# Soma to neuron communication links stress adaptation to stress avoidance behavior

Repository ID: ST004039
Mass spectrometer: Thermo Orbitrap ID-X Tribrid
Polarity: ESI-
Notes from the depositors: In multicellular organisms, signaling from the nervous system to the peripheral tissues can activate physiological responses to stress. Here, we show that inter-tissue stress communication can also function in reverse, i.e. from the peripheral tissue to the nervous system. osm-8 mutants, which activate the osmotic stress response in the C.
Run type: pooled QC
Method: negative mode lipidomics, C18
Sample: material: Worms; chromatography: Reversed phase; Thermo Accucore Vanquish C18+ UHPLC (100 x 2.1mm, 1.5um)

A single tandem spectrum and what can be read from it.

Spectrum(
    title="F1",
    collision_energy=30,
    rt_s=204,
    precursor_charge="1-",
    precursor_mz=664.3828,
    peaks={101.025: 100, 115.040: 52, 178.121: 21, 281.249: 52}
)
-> A weak lead: PC 24:2;O3, C32H60NO11P, [M-H]-. This scan alone may not settle the call. (p = 0.68).
Fragment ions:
101.025: C4H5O3-
115.040: C5H7O3-
281.249: C18H33O2-
